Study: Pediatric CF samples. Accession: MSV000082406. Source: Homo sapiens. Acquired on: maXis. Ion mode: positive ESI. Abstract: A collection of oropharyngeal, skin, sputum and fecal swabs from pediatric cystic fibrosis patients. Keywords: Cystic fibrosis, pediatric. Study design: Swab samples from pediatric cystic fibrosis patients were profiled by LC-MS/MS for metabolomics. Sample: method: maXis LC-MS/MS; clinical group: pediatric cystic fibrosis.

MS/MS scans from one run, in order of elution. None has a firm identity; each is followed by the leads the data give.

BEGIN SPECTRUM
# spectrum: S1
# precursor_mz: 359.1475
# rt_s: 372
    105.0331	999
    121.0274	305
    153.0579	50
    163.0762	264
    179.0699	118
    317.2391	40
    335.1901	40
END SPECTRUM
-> Best ion formula, uncertain: C20H23O6+. Confidence 0.73.
Peak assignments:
  m/z 105.0331 C7H5O+
  m/z 121.0274 C7H5O2+
  m/z 179.0699 C10H11O3+

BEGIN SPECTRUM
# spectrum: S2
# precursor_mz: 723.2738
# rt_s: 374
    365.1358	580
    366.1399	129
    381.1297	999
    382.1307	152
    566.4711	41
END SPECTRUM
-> Best ion formula, uncertain: C40H44NaO11+. Confidence 0.54.
Peak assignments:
  m/z 381.1297 C20H22NaO6+

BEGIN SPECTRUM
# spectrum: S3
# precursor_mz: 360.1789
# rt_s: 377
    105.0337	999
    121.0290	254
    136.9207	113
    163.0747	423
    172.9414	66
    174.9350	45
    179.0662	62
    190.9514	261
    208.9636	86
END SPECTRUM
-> Tentatively Di(propylene glycol) dibenzoate, CC(COCC(C)OC(=O)c1ccccc1)OC(=O)c1ccccc1 or a related isomer (C20H22O5, [M+NH4]+). Confidence 0.56.
Chance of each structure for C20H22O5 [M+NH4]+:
  Di(propylene glycol) dibenzoate, CC(COCC(C)OC(=O)c1ccccc1)OC(=O)c1ccccc1 0.18
  2-(2-benzoyloxypropoxy)propyl benzoate, CC(COC(=O)c1ccccc1)OCC(C)OC(=O)c1ccccc1 0.16
  3-(3-benzoyloxypropoxy)propyl benzoate, O=C(OCCCOCCCOC(=O)c1ccccc1)c1ccccc1 0.04
  none of these 0.62
Peak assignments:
  m/z 105.0337 C7H5O+
  m/z 121.0290 C7H5O2+
  m/z 163.0747 C10H11O2+

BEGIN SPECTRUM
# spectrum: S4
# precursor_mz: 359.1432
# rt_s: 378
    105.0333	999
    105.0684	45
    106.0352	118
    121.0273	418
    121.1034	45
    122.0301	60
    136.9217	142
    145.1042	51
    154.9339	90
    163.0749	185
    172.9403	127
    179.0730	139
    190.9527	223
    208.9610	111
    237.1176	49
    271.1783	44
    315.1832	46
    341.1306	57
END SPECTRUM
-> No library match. Tentative formulas, best first: C15H23N2O8+ (39% of fragment height). The first would be C15H22N2O8 as [M+H]+. Assuming C15H23N2O8+: fragment formulas: 163.0749 C10H11O2+, 121.0273 C7H5O2+, 105.0333 C7H5O+.

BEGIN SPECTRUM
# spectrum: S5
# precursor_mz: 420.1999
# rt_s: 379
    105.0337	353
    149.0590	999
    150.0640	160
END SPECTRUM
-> Likely 2-[2-[2-(2-benzoyloxyethoxy)ethoxy]ethoxy]ethyl benzoate, O=C(OCCOCCOCCOCCOC(=O)c1ccccc1)c1ccccc1 (C22H26O7, [M+NH4]+). Confidence 0.77.
Chance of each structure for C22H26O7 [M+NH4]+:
  2-[2-[2-(2-benzoyloxyethoxy)ethoxy]ethoxy]ethyl benzoate, O=C(OCCOCCOCCOCCOC(=O)c1ccccc1)c1ccccc1 0.77
  none of these 0.23
Peak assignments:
  m/z 105.0337 C7H5O+ benzoyl
  m/z 149.0590 C9H9O2+

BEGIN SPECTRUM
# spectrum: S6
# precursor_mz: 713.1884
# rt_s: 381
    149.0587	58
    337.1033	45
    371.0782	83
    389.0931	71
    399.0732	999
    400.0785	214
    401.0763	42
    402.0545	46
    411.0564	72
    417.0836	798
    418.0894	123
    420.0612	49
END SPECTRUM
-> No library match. Tentative formulas, best first: C23H41N2O21S+ (98% of fragment height).

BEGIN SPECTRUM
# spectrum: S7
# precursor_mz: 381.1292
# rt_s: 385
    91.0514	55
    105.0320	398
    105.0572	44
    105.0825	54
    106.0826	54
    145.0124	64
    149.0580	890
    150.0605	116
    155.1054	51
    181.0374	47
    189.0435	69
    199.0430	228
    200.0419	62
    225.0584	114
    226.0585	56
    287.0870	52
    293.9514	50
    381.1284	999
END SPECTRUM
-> Best ion formula, uncertain: C20H22NaO6+. This scan alone may not settle the call.

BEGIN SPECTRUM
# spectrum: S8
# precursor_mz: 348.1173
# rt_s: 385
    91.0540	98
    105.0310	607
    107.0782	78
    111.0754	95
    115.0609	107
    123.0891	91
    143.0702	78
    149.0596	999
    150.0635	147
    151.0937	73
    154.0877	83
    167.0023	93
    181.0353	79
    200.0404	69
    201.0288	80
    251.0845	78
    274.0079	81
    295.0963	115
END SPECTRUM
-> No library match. No formula scored well. Small ions: 143.0702 C7H11O3+, 91.0540 C7H7+.

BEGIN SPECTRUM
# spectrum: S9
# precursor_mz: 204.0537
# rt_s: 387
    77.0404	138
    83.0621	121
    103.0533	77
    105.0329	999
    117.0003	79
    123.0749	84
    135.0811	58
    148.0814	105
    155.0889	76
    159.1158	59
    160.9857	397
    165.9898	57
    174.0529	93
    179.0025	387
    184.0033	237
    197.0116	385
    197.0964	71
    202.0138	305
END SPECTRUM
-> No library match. No formula scored well.

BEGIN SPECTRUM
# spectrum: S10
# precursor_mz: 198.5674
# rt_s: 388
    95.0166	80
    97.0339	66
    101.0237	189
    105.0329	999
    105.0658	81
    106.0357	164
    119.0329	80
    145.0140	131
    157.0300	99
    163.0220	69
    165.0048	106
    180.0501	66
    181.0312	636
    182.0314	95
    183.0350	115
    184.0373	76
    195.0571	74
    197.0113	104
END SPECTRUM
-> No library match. No formula scored well.

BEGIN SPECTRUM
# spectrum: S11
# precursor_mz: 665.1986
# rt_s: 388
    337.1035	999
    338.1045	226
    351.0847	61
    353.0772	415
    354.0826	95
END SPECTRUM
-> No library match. Tentative formulas, best first: C26H37N2O18+ (94% of fragment height).

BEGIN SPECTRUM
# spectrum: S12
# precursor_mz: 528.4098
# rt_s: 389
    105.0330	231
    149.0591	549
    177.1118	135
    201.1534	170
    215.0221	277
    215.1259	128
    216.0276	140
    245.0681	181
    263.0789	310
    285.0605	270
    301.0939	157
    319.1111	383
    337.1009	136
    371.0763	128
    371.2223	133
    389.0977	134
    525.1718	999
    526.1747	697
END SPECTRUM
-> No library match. No formula scored well.

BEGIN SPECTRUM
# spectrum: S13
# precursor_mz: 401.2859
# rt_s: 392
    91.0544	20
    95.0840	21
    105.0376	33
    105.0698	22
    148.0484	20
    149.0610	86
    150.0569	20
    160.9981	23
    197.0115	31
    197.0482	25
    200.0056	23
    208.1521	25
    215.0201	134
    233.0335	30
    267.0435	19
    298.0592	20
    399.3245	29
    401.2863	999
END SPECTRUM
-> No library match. No formula scored well. Small ions: 105.0698 C8H9+, 91.0544 C7H7+.

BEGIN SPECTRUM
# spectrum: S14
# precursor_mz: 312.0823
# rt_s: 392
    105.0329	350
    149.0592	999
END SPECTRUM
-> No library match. Tentative formulas, best first: C12H14N3O7+ (89% of fragment height); C10H19NO8P+ (84% of fragment height).

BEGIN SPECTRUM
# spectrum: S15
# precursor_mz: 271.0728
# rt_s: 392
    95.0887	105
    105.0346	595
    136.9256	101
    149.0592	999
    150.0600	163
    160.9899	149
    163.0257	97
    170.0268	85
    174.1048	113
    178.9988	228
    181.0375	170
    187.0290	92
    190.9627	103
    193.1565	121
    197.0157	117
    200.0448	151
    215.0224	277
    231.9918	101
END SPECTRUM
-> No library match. No formula scored well.

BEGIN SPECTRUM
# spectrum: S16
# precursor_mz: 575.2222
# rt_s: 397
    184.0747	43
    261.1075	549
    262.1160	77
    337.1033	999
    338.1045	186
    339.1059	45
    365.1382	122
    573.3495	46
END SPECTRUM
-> Best ion formula, uncertain: C31H36NaO9+. Confidence 0.60.
Peak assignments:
  m/z 337.1033 C18H18NaO5+
  m/z 365.1382 C22H21O5+

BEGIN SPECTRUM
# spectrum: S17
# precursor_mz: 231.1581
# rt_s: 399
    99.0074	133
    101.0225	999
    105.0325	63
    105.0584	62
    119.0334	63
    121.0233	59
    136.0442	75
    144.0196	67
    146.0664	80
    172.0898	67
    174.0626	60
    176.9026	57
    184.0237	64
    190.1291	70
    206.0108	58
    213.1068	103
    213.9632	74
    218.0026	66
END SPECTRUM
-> Ion C12H23O4+, likely [M+H]+ of C12H22O4; structure open. Confidence 0.81.
Chance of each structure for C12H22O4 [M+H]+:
  Dibutyl succinate, CCCCOC(=O)CCC(=O)OCCCC 0.39
  Di-tert-butyl succinate, CC(C)(C)OC(=O)CCC(=O)OC(C)(C)C 0.05
  CCC(C)CCCCOC(=O)CCC(=O)O (in silico) 0.04
  none of these 0.52
Peak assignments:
  m/z 99.0074 C4H3O3+
  m/z 101.0225 C4H5O3+
  m/z 105.0325 C7H5O+
  m/z 119.0334 C4H7O4+

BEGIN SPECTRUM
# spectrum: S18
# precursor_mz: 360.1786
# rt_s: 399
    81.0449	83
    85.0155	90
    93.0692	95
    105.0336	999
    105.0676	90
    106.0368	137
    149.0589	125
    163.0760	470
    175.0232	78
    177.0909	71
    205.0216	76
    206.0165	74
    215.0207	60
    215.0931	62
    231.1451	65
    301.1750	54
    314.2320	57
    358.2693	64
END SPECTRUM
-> Best ion formula, uncertain: C20H26NO5+. Confidence 0.81.
Peak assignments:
  m/z 93.0692 C7H9+
  m/z 105.0336 C7H5O+
  m/z 149.0589 C9H9O2+
  m/z 177.0909 C11H13O2+

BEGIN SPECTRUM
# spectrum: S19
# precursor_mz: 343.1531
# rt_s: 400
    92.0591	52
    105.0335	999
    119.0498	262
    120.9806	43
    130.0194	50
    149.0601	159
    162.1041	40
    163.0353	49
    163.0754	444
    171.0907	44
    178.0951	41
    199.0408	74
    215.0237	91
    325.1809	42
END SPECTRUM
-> Likely Di(propylene glycol) dibenzoate, CC(COCC(C)OC(=O)c1ccccc1)OC(=O)c1ccccc1 or a close isomer (C20H22O5, [M+H]+). Confidence 0.85.
Chance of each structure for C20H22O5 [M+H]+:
  Di(propylene glycol) dibenzoate, CC(COCC(C)OC(=O)c1ccccc1)OC(=O)c1ccccc1 0.43
  2-(2-benzoyloxypropoxy)propyl benzoate, CC(COC(=O)c1ccccc1)OCC(C)OC(=O)c1ccccc1 0.10
  3-(3-benzoyloxypropoxy)propyl benzoate, O=C(OCCCOCCCOC(=O)c1ccccc1)c1ccccc1 0.08
  2-(1-benzoyloxypropan-2-yloxy)propyl benzoate, CC(COC(=O)c1ccccc1)OC(C)COC(=O)c1ccccc1 0.03
  none of these 0.36
Peak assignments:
  m/z 105.0335 C7H5O+
  m/z 149.0601 C9H9O2+
  m/z 163.0754 C10H11O2+

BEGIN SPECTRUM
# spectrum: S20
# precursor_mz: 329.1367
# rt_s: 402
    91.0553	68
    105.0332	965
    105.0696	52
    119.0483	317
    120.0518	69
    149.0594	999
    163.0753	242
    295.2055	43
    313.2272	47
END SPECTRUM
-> Tentatively 2-(2-benzoyloxyethoxy)ethyl 4-methylbenzoate, Cc1ccc(C(=O)OCCOCCOC(=O)c2ccccc2)cc1 (C19H20O5, [M+H]+). Class: Benzene and substituted derivatives. Confidence 0.56.
Chance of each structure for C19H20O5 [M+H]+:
  2-(2-benzoyloxyethoxy)ethyl 4-methylbenzoate, Cc1ccc(C(=O)OCCOCCOC(=O)c2ccccc2)cc1 0.56
  none of these 0.44
Peak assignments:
  m/z 105.0332 C7H5O+
  m/z 105.0696 C8H9+
  m/z 119.0483 C8H7O+
  m/z 149.0594 C9H9O2+
  m/z 163.0753 C10H11O2+

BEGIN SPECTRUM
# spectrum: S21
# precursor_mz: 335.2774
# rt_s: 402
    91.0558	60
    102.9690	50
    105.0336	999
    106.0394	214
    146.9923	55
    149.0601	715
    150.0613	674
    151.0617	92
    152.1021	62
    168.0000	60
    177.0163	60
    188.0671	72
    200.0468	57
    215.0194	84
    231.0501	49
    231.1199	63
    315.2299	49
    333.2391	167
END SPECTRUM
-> Best ion formula, uncertain: C18H39O5+. This ion alone may not settle the call.

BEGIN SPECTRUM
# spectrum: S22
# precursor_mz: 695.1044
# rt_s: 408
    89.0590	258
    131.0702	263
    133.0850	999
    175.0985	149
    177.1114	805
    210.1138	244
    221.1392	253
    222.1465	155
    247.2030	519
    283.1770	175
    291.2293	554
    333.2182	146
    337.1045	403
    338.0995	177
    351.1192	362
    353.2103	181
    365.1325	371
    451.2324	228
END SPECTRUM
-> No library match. No formula scored well. Small ions: 131.0702 C6H11O3+, 89.0590 C4H9O2+.

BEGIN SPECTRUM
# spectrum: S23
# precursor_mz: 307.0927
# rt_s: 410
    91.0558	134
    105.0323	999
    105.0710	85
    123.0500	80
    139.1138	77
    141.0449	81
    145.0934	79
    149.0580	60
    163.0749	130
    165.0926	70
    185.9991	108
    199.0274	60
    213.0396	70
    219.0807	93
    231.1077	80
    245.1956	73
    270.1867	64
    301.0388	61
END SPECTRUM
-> Ion C17H16NaO4+, likely [M+Na]+ of C17H16O4; structure open. Confidence 0.79.
Chance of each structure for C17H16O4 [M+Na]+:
  CC(COC(=O)c1ccccc1)OC(=O)c1ccccc1 0.46
  none of these 0.54
Peak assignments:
  m/z 105.0323 C7H5O+
  m/z 163.0749 C10H11O2+
  m/z 219.0807 C16H11O+ (loss of CH5NaO3)

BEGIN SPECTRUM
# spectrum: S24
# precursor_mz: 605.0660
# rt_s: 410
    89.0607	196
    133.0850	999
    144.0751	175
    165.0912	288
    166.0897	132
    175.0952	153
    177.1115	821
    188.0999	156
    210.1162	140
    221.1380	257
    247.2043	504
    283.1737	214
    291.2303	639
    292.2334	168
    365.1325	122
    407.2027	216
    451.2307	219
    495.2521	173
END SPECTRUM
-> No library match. No formula scored well. Small ions: 165.0912 C10H13O2+.

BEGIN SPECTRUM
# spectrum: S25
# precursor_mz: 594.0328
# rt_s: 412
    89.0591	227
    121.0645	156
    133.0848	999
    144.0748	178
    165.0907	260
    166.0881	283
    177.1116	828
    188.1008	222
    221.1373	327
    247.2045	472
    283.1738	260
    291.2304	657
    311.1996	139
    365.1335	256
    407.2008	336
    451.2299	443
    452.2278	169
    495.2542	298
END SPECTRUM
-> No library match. No formula scored well. Small ions: 121.0645 C8H9O+, 89.0591 C4H9O2+.
